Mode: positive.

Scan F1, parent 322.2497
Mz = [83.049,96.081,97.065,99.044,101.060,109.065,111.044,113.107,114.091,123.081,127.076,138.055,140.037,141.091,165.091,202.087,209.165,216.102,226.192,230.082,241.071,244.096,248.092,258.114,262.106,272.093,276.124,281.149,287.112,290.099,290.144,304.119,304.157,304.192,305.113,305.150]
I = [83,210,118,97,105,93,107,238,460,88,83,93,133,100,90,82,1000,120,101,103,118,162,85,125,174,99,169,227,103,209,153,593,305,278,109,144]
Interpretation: Ion formula probably C18H32N3O2+. A better scan would help confirm this. It comes off at 205 s.

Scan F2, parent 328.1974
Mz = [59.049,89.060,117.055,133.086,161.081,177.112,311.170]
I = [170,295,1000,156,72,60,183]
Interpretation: [M+NH4]+ of C13H26O8, probably COC(=O)COCCOCCOCCOCCOCCO. Likely class: Carboxylic acids and derivatives. (p = 0.73). It comes off at 205 s.
Possible structures for C13H26O8 [M+NH4]+ (probability): 0.73 COC(=O)COCCOCCOCCOCCOCCO; 0.27 none of these
Annotated peaks: 59.049 = C3H7O+; 89.060 = C4H9O2+ (*CCOCCO); 117.055 = C5H9O3+; 133.086 = C6H13O3+ (*CCOCCOCCO); 161.081 = C7H13O4+; 177.112 = C8H17O4+ (*CCOCCOCCOCCO); 311.170 = C13H27O8+ loss of NH3

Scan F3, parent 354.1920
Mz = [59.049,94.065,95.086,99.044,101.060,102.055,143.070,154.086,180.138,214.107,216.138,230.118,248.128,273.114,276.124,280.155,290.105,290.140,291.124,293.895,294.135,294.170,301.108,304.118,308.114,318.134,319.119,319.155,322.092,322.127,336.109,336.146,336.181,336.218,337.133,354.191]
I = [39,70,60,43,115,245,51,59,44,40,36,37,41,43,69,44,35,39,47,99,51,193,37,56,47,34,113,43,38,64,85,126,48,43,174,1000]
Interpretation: Ion formula probably C18H28NO6+. This spectrum alone may not be enough to confirm it. (p = 0.69). It comes off at 206 s.
Annotated peaks: 59.049 = C3H7O+; 95.086 = C7H11+; 99.044 = C5H7O2+; 101.060 = C5H9O2+; 143.070 = C7H11O3+; 154.086 = C8H12NO2+; 180.138 = C11H18NO+; 214.107 = C10H16NO4+; 216.138 = C14H18NO+; 248.128 = C14H18NO3+; 276.124 = C15H18NO4+ loss of C3H10O2; 280.155 = C15H22NO4+ loss of C3H6O2; 291.124 = C16H19O5+ loss of C2H9NO; 294.135 = C15H20NO5+ loss of C3H8O; 294.170 = C16H24NO4+ loss of C2H4O2; 336.181 = C18H26NO5+ loss of H2O; 354.191 = precursor

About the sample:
Listed for the study as a whole: environmental samples, Synechococcus
MS platform: Q Exactive
Material: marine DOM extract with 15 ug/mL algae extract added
Method: positive mode, Q Exactive, MS2 DDA
Study: DOM LCMS Interlab Ring Trial - Lab 2
